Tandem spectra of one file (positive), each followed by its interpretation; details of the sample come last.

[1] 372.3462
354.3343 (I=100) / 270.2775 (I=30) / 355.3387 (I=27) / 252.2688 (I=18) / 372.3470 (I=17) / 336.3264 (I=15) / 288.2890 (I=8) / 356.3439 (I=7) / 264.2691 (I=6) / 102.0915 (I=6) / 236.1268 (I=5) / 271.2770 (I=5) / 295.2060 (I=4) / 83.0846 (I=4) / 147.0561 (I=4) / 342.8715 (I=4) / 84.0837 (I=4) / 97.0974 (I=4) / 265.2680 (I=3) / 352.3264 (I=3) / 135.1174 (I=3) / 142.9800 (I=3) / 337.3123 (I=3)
Tentatively the lipid Cer 22:0;O2 (C22H45NO3, [M+H]+). RT 358 s.
Fragment ions: 83.0846 = C6H11+; 102.0915 = C5H12NO+; 270.2775 = C17H36NO+; 288.2890 = C17H38NO2+; 354.3343 = C22H44NO2+; 372.3470 = C22H46NO3+ precursor

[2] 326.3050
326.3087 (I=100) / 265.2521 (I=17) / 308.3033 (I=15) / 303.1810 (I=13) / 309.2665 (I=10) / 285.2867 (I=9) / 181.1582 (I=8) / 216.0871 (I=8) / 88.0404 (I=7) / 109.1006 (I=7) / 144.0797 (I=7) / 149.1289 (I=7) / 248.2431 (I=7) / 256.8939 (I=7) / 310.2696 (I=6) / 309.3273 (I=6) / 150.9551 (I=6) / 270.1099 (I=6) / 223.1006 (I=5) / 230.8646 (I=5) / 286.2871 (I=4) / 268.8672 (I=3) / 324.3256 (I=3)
By mass alone: 109.1006 C8H13+. RT 363 s.

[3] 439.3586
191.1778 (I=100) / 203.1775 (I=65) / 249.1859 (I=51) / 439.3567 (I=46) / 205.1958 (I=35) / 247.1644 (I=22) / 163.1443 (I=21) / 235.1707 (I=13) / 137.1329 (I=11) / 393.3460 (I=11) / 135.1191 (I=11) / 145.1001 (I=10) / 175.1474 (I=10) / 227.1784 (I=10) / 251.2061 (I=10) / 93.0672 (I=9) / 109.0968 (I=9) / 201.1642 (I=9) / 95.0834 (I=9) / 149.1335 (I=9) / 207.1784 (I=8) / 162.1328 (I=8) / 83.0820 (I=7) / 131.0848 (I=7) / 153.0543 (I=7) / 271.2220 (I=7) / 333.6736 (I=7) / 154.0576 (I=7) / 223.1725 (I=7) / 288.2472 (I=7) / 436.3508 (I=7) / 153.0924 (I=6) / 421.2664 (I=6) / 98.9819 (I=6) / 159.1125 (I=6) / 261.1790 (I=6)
Composition C30H47O2+; not identified further. This scan alone may not settle the call. RT 375 s.
Fragment ions: 131.0848 = C10H11+; 145.1001 = C11H13+; 175.1474 = C13H19+; 191.1778 = C14H23+; 203.1775 = C15H23+; 227.1784 = C17H23+; 439.3567 = C30H47O2+ precursor

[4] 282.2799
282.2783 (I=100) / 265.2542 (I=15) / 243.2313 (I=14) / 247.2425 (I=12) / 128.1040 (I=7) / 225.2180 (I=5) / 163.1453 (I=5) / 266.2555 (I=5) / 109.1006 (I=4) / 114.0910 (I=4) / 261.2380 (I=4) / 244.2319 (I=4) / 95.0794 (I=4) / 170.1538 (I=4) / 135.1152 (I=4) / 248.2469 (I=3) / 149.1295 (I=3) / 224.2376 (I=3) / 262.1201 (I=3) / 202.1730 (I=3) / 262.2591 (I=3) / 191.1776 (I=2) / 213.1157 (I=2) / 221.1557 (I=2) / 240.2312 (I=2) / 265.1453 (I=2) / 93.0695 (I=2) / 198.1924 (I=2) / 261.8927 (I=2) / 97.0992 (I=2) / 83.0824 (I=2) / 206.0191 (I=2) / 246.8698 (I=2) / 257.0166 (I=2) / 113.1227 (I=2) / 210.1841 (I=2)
Ion formula probably C18H36NO+. RT 384 s.

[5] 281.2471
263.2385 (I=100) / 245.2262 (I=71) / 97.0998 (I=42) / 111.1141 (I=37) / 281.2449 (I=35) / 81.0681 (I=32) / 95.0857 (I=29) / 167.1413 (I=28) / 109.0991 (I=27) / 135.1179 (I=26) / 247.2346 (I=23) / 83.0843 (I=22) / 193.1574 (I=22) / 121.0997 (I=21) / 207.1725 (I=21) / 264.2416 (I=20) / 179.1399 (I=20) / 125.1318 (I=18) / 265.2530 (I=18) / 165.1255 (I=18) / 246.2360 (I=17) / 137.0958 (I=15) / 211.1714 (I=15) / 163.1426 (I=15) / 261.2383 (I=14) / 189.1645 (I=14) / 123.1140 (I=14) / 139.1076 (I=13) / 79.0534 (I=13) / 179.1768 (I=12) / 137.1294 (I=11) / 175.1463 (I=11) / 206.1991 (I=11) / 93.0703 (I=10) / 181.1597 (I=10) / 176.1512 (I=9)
Composition C18H33O2+; not identified further. RT 390 s.

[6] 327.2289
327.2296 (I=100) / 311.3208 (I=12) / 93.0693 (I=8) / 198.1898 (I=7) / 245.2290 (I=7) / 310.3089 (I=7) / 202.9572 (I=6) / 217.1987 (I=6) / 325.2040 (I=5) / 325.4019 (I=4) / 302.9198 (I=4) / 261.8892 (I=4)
Ion formula probably C20H32NaO2+. This scan alone may not settle the call. RT 391 s.

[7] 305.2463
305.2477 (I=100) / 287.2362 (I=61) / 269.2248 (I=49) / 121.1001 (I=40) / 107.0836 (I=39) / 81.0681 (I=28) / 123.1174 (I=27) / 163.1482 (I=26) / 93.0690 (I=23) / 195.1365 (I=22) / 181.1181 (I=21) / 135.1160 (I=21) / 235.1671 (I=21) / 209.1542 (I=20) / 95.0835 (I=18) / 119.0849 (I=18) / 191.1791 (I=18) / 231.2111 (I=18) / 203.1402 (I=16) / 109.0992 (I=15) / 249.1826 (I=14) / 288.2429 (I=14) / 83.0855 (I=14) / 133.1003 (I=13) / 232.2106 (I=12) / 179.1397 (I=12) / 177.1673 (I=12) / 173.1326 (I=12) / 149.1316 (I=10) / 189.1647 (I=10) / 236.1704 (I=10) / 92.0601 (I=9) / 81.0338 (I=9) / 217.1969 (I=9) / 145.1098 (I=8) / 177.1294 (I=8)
Composition C20H33O2+; not identified further. RT 392 s.

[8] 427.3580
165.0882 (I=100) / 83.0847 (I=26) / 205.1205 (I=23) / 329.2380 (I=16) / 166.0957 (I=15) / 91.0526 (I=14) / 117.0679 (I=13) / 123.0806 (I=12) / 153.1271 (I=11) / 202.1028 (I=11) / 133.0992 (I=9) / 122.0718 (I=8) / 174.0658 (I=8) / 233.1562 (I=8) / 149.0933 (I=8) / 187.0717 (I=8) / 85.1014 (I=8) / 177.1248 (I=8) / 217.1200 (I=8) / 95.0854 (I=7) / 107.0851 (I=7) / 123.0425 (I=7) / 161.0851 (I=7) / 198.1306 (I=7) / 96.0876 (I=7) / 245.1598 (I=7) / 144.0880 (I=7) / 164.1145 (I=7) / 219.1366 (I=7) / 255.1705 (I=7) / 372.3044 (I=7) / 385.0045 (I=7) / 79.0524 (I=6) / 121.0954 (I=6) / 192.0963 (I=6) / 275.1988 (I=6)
Ion formula probably C29H47O2+. This scan alone may not settle the call. Some main peaks are unassigned, so the spectrum may be mixed. RT 402 s.

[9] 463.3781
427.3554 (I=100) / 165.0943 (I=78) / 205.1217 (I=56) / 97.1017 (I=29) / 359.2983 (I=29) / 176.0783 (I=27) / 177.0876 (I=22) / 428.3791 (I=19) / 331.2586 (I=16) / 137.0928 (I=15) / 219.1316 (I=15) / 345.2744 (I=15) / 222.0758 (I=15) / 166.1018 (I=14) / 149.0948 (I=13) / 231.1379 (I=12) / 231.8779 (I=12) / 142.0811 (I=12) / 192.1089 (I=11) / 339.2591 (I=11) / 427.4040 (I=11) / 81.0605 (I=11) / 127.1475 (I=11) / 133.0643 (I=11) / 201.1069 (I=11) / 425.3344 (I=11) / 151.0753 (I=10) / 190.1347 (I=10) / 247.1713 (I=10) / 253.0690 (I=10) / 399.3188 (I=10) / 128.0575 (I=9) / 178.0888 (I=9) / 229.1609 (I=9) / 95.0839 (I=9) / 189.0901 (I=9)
Ion formula probably C29H51O4+. Some main peaks are unassigned, so the spectrum may be mixed. RT 404 s.

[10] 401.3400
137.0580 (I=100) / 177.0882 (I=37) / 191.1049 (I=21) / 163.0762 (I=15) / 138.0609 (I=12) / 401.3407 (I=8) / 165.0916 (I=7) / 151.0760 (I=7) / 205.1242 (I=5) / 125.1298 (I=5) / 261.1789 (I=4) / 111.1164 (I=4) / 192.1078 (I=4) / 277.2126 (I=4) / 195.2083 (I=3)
C27H45O2+; most likely C27H44O2 as [M+H]+. No structure assigned. This scan alone may not settle the call. RT 411 s.
Fragment ions: 111.1164 = C8H15+; 137.0580 = C8H9O2+; 191.1049 = C12H15O2+; 401.3407 = C27H45O2+ precursor
Ranked candidates for C27H44O2 [M+H]+: CC(=CCCC(C)CCCC1(C)CCc2cc(O)cc(C)c2O1)CCCC(C)C: 16%; 2,8-dimethyl-2-(4,8,12-trimethyltridecyl)chromen-6-ol, Cc1cc(O)cc2c1OC(C)(CCCC(C)CCCC(C)CCCC(C)C)C=C2: 16%; CC(=CCCC1(C)CCc2cc(O)cc(C)c2O1)CCCC(C)CCCC(C)C: 8%; CC(C)=CCCC(C)CCCC(C)CCCC1(C)CCc2cc(O)cc(C)c2O1: 5%; 2,8-dimethyl-2-(2,8,12-trimethyltridecyl)chromen-6-ol, Cc1cc(O)cc2c1OC(C)(CC(C)CCCCCC(C)CCCC(C)C)C=C2: 4%; none of these: 51%

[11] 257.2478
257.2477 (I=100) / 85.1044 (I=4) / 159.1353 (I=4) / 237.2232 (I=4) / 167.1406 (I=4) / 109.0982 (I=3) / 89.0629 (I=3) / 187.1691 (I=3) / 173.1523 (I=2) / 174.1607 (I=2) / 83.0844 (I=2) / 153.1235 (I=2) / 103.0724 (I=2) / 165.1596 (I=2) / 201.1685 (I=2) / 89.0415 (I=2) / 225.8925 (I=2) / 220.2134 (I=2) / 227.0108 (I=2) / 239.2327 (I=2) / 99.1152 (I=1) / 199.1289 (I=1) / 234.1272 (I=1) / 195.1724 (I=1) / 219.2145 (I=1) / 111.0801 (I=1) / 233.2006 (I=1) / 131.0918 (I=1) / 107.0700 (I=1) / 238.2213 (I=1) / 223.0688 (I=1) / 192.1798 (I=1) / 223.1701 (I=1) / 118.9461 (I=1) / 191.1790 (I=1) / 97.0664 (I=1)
Ion formula probably C16H33O2+. RT 412 s.

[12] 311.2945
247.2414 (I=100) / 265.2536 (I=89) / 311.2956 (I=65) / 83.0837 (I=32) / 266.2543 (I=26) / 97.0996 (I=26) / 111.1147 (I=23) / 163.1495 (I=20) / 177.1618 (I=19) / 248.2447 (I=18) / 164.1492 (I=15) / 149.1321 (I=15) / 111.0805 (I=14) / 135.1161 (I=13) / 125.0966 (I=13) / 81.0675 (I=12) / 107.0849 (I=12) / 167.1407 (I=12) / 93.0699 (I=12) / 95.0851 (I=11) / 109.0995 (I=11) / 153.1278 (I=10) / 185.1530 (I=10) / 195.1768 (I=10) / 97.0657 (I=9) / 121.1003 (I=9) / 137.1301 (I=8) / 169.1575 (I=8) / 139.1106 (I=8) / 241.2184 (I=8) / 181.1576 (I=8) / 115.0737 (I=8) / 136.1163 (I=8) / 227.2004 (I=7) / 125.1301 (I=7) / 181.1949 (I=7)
By mass alone: 111.0805 C7H11O+, 107.0849 C8H11+, 97.0996 C7H13+, 95.0851 C7H11+, 93.0699 C7H9+. RT 413 s.

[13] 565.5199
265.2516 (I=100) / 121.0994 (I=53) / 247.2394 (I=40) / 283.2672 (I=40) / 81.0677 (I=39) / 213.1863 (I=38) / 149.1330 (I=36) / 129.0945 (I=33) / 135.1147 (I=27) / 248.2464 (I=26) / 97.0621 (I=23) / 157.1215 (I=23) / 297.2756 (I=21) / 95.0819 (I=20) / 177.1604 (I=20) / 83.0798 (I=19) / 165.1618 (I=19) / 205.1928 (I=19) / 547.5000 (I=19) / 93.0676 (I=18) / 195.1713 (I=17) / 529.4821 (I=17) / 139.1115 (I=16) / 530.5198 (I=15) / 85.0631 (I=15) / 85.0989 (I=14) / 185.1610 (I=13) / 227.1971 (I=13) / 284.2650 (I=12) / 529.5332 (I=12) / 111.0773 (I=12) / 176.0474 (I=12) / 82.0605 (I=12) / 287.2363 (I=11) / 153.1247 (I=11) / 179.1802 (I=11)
Composition C36H69O4+; not identified further. This scan alone may not settle the call. Some main peaks are unassigned, so the spectrum may be mixed. RT 421 s.

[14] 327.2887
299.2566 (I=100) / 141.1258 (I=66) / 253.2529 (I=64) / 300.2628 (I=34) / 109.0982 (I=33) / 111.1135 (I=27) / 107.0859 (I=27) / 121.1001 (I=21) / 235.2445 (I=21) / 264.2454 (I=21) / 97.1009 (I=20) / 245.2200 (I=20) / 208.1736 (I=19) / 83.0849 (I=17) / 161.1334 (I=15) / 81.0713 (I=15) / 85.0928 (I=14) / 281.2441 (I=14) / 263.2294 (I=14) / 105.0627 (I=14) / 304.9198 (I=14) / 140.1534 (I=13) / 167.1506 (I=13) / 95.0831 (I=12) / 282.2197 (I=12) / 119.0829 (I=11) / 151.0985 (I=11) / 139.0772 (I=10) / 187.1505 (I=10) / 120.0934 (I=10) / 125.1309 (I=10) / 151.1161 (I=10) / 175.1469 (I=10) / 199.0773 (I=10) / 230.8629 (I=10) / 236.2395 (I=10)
Ion formula probably C20H39O3+. RT 424 s.

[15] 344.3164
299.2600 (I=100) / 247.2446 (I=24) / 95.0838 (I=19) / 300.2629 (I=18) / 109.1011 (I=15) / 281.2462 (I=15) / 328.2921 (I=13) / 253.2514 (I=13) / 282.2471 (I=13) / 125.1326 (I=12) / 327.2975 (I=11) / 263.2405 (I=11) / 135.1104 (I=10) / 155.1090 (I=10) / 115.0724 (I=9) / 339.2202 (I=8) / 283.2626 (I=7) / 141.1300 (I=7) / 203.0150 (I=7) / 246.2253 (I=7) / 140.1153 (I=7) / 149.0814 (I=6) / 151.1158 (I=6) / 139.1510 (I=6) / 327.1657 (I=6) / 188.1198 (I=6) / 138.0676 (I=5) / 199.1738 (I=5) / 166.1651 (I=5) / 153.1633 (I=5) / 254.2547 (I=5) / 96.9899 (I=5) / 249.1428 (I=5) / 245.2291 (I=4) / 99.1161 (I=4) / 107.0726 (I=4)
Ion formula probably C20H42NO3+. RT 426 s.

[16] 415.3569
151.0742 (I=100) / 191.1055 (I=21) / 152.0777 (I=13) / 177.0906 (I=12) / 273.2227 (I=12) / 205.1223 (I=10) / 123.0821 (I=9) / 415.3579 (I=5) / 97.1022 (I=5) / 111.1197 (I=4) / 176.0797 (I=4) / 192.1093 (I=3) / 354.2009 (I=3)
Ion formula probably C28H47O2+. This scan alone may not settle the call. RT 431 s.
Fragment ions: 151.0742 = C9H11O2+; 177.0906 = C11H13O2+; 191.1055 = C12H15O2+; 205.1223 = C13H17O2+; 415.3579 = C28H47O2+ precursor
Ranked candidates for C28H46O2 [M+H]+: dehydro-gamma-tocopherol, Cc1c(O)cc2c(c1C)OC(C)(CCCC(C)CCCC(C)CCCC(C)C)C=C2: 10%; CC(=CCCC1(C)CCc2cc(O)c(C)c(C)c2O1)CCCC(C)CCCC(C)C: 6%; CC(C)=CCCC(C)CCCC(C)CCCC1(C)CCc2cc(O)c(C)c(C)c2O1: 6%; CC(=CCCC(C)CCCC1(C)CCc2c(C)c(O)cc(C)c2O1)CCCC(C)C: 4%; CC(=CCCC(C)CCCC1(C)CCc2cc(O)c(C)c(C)c2O1)CCCC(C)C: 4%; none of these: 70%

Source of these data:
Sample origin: Homo sapiens
MS platform: maXis
Method: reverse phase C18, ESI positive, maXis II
Clinical group: healthy
Extract: methanol-water (1:1)
Material: feces
Dataset: twin study
Accession: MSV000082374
